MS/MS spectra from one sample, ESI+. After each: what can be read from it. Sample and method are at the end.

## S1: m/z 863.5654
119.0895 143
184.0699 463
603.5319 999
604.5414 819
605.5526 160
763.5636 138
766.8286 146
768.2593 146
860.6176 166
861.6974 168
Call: No annotation. tR 11.2 min.

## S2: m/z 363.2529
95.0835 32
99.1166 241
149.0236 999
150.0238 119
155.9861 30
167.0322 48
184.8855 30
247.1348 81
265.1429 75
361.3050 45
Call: C22H35O4+; most likely C22H34O4 as [M+H]+. No structure assigned. This scan alone may not settle the call. tR 11.1 min.
Ranked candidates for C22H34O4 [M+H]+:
- Diheptyl phthalate, CCCCCCCOC(=O)c1ccccc1C(=O)OCCCCCCC, p=15%
- Diisoheptyl phthalate, CC(C)CCCCOC(=O)c1ccccc1C(=O)OCCCCC(C)C, p=11%
- bis(3-methylhexyl) benzene-1,2-dicarboxylate, CCCC(C)CCOC(=O)c1ccccc1C(=O)OCCC(C)CCC, p=3%
- not listed, p=71%

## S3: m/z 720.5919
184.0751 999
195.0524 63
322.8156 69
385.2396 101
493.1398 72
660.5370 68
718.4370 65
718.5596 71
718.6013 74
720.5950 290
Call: Likely the lipid PC O-32:0 (C40H82NO7P, [M+H]+). tR 11.4 min.

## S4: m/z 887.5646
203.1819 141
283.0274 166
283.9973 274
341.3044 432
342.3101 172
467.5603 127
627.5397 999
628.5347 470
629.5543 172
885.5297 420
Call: Ion formula probably C47H84O13P+. This scan alone may not settle the call. tR 11.2 min.

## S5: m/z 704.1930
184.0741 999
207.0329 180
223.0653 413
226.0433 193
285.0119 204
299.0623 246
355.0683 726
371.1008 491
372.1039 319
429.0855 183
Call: Likely siloxane background ion. tR 11.1 min.

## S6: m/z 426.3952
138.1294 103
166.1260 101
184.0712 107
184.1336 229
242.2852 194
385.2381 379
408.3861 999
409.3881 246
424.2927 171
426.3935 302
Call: Losses from the precursor: H2O to 408.3861. Ion formula probably C26H52NO3+. tR 11.0 min.

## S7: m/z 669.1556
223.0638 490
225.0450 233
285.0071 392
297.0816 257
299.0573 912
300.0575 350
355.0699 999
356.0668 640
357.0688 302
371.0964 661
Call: Likely siloxane background ion. This scan alone may not settle the call. tR 11.1 min.

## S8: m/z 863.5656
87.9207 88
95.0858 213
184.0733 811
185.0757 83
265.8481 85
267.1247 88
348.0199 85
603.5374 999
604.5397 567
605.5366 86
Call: Small ions: 95.0858 C7H11+. tR 11.2 min.

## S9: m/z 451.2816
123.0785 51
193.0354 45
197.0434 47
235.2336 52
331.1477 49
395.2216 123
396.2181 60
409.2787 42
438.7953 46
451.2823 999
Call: Not annotated. tR 11.3 min.

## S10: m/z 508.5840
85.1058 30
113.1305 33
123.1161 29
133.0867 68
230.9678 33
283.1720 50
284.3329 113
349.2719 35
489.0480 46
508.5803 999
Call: Small ions: 133.0867 C6H13O3+, 123.1161 C9H15+. tR 11.1 min.

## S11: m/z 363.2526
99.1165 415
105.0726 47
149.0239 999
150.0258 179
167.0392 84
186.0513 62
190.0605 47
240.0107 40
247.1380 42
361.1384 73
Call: C22H35O4+; most likely C22H34O4 as [M+H]+. No structure assigned. Likely class: Benzene and substituted derivatives. This scan alone may not settle the call. tR 11.1 min.
Ranked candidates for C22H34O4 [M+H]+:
- Diheptyl phthalate, CCCCCCCOC(=O)c1ccccc1C(=O)OCCCCCCC, p=15%
- Diisoheptyl phthalate, CC(C)CCCCOC(=O)c1ccccc1C(=O)OCCCCC(C)C, p=11%
- bis(3-methylhexyl) benzene-1,2-dicarboxylate, CCCC(C)CCOC(=O)c1ccccc1C(=O)OCCC(C)CCC, p=3%
- not listed, p=71%

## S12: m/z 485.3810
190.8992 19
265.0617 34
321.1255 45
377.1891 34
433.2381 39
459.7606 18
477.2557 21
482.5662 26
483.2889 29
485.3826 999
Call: No annotation. tR 11.1 min.

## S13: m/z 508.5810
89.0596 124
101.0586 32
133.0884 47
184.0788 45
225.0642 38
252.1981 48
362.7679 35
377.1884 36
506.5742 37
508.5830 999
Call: Small ions: 89.0596 C4H9O2+. tR 11.1 min.

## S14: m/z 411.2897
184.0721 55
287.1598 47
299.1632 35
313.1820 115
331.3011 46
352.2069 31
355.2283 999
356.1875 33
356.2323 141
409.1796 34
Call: Losses from the precursor: C4H8 to 355.2283. Ion formula probably C27H39O3+. tR 11.3 min.

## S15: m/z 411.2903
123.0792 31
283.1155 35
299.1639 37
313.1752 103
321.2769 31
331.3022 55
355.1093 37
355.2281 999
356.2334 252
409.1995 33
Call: Losses from the precursor: C4H8 to 355.2281. Ion formula probably C27H39O3+. This scan alone may not settle the call. tR 11.3 min.

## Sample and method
Acquired on: maXis 4G
Study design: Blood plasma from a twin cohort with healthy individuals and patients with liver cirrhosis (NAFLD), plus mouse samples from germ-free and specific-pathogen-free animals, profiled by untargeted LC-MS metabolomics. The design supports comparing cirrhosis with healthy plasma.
Sample: run type: blank
Study: Nobel twin study blood plasma
